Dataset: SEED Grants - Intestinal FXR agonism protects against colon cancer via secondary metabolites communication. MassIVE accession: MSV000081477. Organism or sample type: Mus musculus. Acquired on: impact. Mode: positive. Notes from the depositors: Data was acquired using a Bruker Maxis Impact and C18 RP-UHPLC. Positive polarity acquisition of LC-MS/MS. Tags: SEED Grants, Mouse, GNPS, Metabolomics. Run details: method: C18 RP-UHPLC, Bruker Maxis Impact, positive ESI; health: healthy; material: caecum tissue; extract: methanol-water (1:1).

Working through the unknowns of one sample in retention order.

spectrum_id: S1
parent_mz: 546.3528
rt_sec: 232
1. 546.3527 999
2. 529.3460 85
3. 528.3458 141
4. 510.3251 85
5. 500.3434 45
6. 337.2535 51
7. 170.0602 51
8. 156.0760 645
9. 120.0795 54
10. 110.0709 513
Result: C30H48N3O6+; most likely C30H47N3O6 as [M+H]+. No structure assigned. This scan alone may not settle the call.
Peaks:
  110.0709: C5H8N3+
  156.0760: C6H10N3O2+
  170.0602: C11H8NO+
  546.3527: precursor

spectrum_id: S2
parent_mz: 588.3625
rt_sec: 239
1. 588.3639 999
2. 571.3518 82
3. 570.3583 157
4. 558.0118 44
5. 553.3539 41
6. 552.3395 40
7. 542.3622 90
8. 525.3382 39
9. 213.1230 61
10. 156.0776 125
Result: Composition C32H50N3O7+; not identified further. This scan alone may not settle the call.

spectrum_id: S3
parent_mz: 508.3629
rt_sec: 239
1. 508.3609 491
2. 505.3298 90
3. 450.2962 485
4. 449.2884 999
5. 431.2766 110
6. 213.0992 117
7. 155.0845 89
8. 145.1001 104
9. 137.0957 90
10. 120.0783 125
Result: Best ion formula, uncertain: C29H50NO6+.
Peaks:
  137.0957: C9H13O+
  145.1001: C11H13+
  155.0845: C12H11+
  213.0992: C10H15NO4+•
  449.2884: C26H41O6+ (C3H9N lost)
  450.2962: C26H42O6+•
  508.3609: precursor

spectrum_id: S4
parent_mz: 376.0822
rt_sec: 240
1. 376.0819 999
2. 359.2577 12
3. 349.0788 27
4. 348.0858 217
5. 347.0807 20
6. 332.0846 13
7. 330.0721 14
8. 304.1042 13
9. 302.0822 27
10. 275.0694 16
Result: Best ion formula, uncertain: C21H14NO6+. This scan alone may not settle the call.
Peaks:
  275.0694: C18H11O3+
  348.0858: C20H14NO5+ (CO lost)
  376.0819: precursor
Structure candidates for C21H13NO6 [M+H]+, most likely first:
  O=CNc1cccc2c1C(=O)OC21c2ccc(O)cc2Oc2cc(O)ccc21: 4%
  4-(3-amino-6-oxoxanthen-9-yl)benzene-1,3-dicarboxylic acid, Nc1ccc2c(-c3ccc(C(=O)O)cc3C(=O)O)c3ccc(=O)cc-3oc2c1: 4%
  O=CNc1ccc2c(c1)C1(OC2=O)c2ccc(O)cc2Oc2cc(O)ccc21 (in silico): 3%
  something else: 89%

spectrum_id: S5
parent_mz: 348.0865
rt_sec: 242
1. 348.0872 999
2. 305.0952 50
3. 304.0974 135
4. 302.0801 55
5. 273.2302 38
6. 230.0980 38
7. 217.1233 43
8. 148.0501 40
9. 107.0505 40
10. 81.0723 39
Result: Best ion formula, uncertain: C20H14NO5+.

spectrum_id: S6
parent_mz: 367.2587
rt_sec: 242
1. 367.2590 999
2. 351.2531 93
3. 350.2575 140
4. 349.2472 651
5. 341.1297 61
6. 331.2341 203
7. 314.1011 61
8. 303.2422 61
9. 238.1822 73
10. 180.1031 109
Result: C20H35N2O4+; most likely C20H34N2O4 as [M+H]+. No structure assigned.
Peaks:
  303.2422: C19H31N2O+ (CH2O2 + H2O lost)
  349.2472: C20H33N2O3+ (H2O lost)
  367.2590: precursor
Structure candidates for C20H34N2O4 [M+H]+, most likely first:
  CCCCCCC1CCC2(NC(=O)NC2=O)C1CCCCCCC(=O)O: 21%
  something else: 79%

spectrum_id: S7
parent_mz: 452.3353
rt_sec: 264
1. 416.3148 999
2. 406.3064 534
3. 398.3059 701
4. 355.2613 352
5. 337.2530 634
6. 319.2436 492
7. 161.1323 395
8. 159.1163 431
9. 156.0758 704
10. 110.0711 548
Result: Best ion formula, uncertain: C26H46NO5+. This scan alone may not settle the call.
Peaks:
  159.1163: C12H15+
  161.1323: C12H17+
  337.2530: C24H33O+
  355.2613: C24H35O2+ (C2H11NO3 lost)
  398.3059: C26H40NO2+ (3 H2O lost)
  406.3064: C25H42O4+•
  416.3148: C26H42NO3+ (2 H2O lost)
Structure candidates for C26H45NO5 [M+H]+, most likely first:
  CC(CCC(=O)NCCO)C1CCC2C3C(O)C(O)C4CC(O)CCC4(C)C3CCC12C (in silico): 8%
  COC(=O)CCC(C)C1CCC2C3C(O)CC4CC(O)(CN)CCC4(C)C3CC(O)C12C: 3%
  something else: 89%

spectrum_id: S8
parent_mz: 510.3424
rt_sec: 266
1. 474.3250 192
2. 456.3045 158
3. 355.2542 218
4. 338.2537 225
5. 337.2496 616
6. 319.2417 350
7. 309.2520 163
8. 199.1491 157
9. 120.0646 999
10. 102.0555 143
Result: Composition C28H48NO7+; not identified further.

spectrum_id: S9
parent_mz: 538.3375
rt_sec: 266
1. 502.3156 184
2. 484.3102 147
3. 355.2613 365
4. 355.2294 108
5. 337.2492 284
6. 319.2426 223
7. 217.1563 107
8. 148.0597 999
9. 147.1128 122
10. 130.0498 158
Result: C29H48NO8+; most likely C29H47NO8 as [M+H]+. No structure assigned. Class: Steroids and steroid derivatives.
Peaks:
  130.0498: C5H8NO3+
  148.0597: C5H10NO4+
  355.2613: C24H35O2+
  502.3156: C29H44NO6+ (2 H2O lost)
Structure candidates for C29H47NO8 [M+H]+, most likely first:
  Glu-CA, CC(CCC(=O)NC(CCC(=O)O)C(=O)O)C1CCC2C3C(O)CC4CC(O)CCC4(C)C3CC(O)C12C: 10%
  something else: 90%

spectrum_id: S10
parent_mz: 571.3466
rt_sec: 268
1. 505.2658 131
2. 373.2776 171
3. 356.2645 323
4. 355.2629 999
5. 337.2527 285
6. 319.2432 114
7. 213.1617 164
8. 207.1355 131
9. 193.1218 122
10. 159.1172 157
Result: Composition C30H51O10+; not identified further. This scan alone may not settle the call. Some main peaks are unassigned, so the spectrum may be mixed.

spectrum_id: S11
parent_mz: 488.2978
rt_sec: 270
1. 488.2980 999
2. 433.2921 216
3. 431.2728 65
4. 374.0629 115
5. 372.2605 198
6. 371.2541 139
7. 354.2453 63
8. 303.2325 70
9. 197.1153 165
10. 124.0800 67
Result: Best ion formula, uncertain: C26H43NNaO6+.

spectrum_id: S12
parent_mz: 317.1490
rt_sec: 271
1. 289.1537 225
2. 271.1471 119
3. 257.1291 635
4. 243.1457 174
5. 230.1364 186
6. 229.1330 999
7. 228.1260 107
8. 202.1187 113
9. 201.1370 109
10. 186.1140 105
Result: C17H21N2O4+; most likely C17H20N2O4 as [M+H]+. No structure assigned.

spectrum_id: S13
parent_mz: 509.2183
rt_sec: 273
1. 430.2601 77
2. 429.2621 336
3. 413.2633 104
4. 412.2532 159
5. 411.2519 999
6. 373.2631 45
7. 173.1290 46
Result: Best ion formula, uncertain: C24H38NaO8S+. This scan alone may not settle the call.

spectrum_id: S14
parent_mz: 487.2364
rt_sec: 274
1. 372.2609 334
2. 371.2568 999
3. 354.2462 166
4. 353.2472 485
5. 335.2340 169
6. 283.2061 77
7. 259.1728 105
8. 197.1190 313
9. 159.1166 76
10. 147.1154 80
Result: Best ion formula, uncertain: C24H39O8S+. Some main peaks are unassigned, so the spectrum may be mixed.

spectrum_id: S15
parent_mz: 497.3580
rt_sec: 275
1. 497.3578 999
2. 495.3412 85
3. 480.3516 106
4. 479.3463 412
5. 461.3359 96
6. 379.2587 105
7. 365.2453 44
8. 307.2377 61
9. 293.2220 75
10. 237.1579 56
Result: Best ion formula, uncertain: C27H49N2O6+.
Peaks:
  293.2220: C17H29N2O2+
  307.2377: C18H31N2O2+
  379.2587: C21H35N2O4+
  461.3359: C27H45N2O4+ (2 H2O lost)
  479.3463: C27H47N2O5+ (H2O lost)
  497.3578: precursor
